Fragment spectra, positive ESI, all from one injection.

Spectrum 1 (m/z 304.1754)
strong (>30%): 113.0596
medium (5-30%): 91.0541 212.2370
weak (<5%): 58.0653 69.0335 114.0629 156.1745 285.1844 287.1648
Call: [M+NH4]+ of C14H22O6; a weak lead is C=C(C)C(=O)OCCOCCOCCOC(=O)C(=C)C or something close to it. Likely class: Carboxylic acids and derivatives. Confidence 0.52. It comes off at 376 s.
Peak formulas, by exact mass: m/z 91.0541 C7H7+ | m/z 113.0596 C6H9O2+
Structure candidates for C14H22O6 [M+NH4]+, most likely first: 0.47 C=C(C)C(=O)OCCOCCOCCOC(=O)C(=C)C | 0.53 something else

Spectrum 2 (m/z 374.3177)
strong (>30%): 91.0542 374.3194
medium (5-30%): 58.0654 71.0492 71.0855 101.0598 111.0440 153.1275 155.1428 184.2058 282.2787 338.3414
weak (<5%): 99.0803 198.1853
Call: Losses from the precursor: HCl to 338.3414. Fragments with one fitting formula: 155.1428 C10H19O+, 153.1275 C10H17O+, 111.0440 C6H7O2+, 101.0598 C5H9O2+, 99.0803 C6H11O+, 91.0542 C7H7+, 71.0855 C5H11+, 71.0492 C4H7O+, 58.0654 C3H8N+. It comes off at 376 s.

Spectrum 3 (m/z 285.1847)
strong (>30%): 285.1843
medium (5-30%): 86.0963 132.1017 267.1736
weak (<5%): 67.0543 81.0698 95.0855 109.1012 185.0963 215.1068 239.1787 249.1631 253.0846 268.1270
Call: Losses from the precursor: H2O to 267.1736, 2 H2O to 249.1631, CH2O2 to 239.1787. Fragments with one fitting formula: 109.1012 C8H13+, 95.0855 C7H11+, 86.0963 C5H12N+, 81.0698 C6H9+, 67.0543 C5H7+. It comes off at 377 s.

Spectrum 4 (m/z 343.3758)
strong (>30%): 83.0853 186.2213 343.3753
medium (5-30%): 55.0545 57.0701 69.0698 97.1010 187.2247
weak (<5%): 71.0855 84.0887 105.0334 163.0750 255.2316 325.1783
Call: Best ion formula, uncertain: C22H48NO+. The selected precursor is its M+1 isotope peak. Confidence 0.81. It comes off at 378 s.

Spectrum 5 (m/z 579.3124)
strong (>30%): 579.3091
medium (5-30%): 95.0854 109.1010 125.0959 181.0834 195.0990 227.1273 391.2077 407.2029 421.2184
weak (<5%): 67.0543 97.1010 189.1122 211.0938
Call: Fragments with one fitting formula: 125.0959 C8H13O+, 109.1010 C8H13+, 97.1010 C7H13+, 95.0854 C7H11+, 67.0543 C5H7+. Ranked ion formulas (unconfirmed): C29H48NaO10+ (score 0.12, explains 91%). It comes off at 378 s.

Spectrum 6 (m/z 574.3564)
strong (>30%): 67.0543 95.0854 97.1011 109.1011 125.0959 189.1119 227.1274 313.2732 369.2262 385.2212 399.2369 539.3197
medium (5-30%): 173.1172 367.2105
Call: Losses from the precursor: H2O + NH3 to 539.3197. Fragments with one fitting formula: 173.1172 C9H17O3+, 125.0959 C8H13O+, 109.1011 C8H13+, 97.1011 C7H13+, 95.0854 C7H11+, 67.0543 C5H7+. Ranked ion formulas (unconfirmed): C29H52NO10+ (score 0.29, explains 93%). It comes off at 379 s.

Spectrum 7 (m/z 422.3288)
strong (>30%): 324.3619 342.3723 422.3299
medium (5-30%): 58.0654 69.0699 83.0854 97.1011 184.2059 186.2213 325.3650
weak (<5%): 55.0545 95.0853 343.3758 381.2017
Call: Losses from the precursor: SO3 to 342.3723. Fragments with one fitting formula: 97.1011 C7H13+, 83.0854 C6H11+, 69.0699 C5H9+, 58.0654 C3H8N+. Ranked ion formulas (unconfirmed): C22H48NO4S+ (score 0.16, explains 84%). It comes off at 379 s.

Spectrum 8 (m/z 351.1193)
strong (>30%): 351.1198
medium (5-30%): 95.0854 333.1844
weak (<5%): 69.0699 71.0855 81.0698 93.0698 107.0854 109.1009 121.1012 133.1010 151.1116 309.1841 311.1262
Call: Composition C19H20NaO5+; not identified further. Likely class: Benzene and substituted derivatives. This ion alone may not settle the call. Confidence 0.96. It comes off at 380 s.
Peak formulas, by exact mass: m/z 69.0699 C5H9+ | m/z 71.0855 C5H11+ | m/z 81.0698 C6H9+ | m/z 93.0698 C7H9+ | m/z 95.0854 C7H11+ | m/z 107.0854 C8H11+ | m/z 109.1009 C8H13+ | m/z 121.1012 C9H13+ | m/z 133.1010 C10H13+ | m/z 151.1116 C10H15O+ | m/z 351.1198 C19H20NaO5+ precursor

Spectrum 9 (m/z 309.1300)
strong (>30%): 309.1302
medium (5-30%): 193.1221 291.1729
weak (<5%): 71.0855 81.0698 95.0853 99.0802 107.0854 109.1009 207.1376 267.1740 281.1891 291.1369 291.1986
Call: Best ion formula, uncertain: C14H22NaO6+. This ion alone may not settle the call. Confidence 0.58. It comes off at 380 s.
Peak formulas, by exact mass: m/z 71.0855 C5H11+ | m/z 81.0698 C6H9+ | m/z 95.0853 C7H11+ | m/z 99.0802 C6H11O+ | m/z 107.0854 C8H11+ | m/z 109.1009 C8H13+ | m/z 193.1221 C12H17O2+ | m/z 207.1376 C13H19O2+ | m/z 309.1302 C14H22NaO6+ precursor

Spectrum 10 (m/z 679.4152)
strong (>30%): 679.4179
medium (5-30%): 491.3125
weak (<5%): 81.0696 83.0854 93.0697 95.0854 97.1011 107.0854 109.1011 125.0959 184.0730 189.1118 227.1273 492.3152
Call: Fragments with one fitting formula: 125.0959 C8H13O+, 109.1011 C8H13+, 107.0854 C8H11+, 97.1011 C7H13+, 95.0854 C7H11+, 93.0697 C7H9+, 83.0854 C6H11+, 81.0696 C6H9+. Ranked ion formulas (unconfirmed): C36H59N2O10+ (score 0.45, explains 93%). It comes off at 381 s.

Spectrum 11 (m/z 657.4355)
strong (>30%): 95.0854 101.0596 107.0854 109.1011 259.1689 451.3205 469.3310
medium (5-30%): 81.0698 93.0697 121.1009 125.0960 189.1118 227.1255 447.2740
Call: Ranked ion formulas (unconfirmed): C39H61O8+ (score 0.84, explains 92%). The first would be C39H60O8 as [M+H]+. If C39H61O8+: fragment formulas: 469.3310 C30H45O4+, 451.3205 C30H43O3+, 447.2740 C26H39O6+, 259.1689 C17H23O2+, 189.1118 C9H17O4+, 125.0960 C8H13O+, 121.1009 C9H13+, 109.1011 C8H13+, 107.0854 C8H11+, 101.0596 C5H9O2+, 95.0854 C7H11+, 93.0697 C7H9+, 81.0698 C6H9+. It comes off at 381 s.

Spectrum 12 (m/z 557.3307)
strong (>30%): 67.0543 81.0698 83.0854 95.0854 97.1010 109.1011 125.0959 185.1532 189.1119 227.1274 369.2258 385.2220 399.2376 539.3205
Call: Best ion formula, uncertain: C29H49O10+. Confidence 0.81. It comes off at 381 s.
Peak formulas, by exact mass: m/z 67.0543 C5H7+ | m/z 81.0698 C6H9+ | m/z 83.0854 C6H11+ | m/z 95.0854 C7H11+ | m/z 97.1010 C7H13+ | m/z 109.1011 C8H13+ | m/z 125.0959 C8H13O+ | m/z 185.1532 C11H21O2+ | m/z 189.1119 C9H17O4+ | m/z 227.1274 C12H19O4+ | m/z 369.2258 C20H33O6+ | m/z 385.2220 C20H33O7+ | m/z 399.2376 C21H35O7+ | m/z 539.3205 C29H47O9+ loss of H2O

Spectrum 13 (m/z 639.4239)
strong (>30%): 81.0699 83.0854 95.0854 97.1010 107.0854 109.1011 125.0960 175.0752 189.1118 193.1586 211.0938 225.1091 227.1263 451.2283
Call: Fragments with one fitting formula: 125.0960 C8H13O+, 109.1011 C8H13+, 107.0854 C8H11+, 97.1010 C7H13+, 95.0854 C7H11+, 83.0854 C6H11+, 81.0699 C6H9+. It comes off at 382 s.

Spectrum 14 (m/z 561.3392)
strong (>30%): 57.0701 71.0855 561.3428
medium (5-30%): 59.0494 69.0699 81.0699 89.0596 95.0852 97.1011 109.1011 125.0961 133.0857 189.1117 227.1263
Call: Fragments with one fitting formula: 133.0857 C6H13O3+, 125.0961 C8H13O+, 109.1011 C8H13+, 97.1011 C7H13+, 95.0852 C7H11+, 89.0596 C4H9O2+, 81.0699 C6H9+, 71.0855 C5H11+, 69.0699 C5H9+, 59.0494 C3H7O+, 57.0701 C4H9+. Ranked ion formulas (unconfirmed): C30H50NaO8+ (score 0.48, explains 92%); C27H49N2O10+ (score 0.16, explains 92%). It comes off at 382 s.

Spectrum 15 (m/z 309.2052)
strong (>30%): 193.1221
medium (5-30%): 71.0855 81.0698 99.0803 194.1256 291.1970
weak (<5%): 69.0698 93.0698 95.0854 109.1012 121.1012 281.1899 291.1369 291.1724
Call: Tentatively the lipid FA 18:4;O2 (C18H28O4, [M+H]+). Confidence 0.54. It comes off at 382 s.
Peak formulas, by exact mass: m/z 71.0855 C5H11+ | m/z 81.0698 C6H9+ | m/z 95.0854 C7H11+ | m/z 99.0803 C6H11O+ | m/z 193.1221 C12H17O2+

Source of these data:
Source given for the study: built environment
Instrument: Q Exactive
Study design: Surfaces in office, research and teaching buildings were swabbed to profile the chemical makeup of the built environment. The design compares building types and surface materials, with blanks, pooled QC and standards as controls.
Surface location: water_fountain
Setting: office building
Material: metal surface swab
Method: C18 positive ESI Q Exactive Plus
Extract: 50% ethanol
Title: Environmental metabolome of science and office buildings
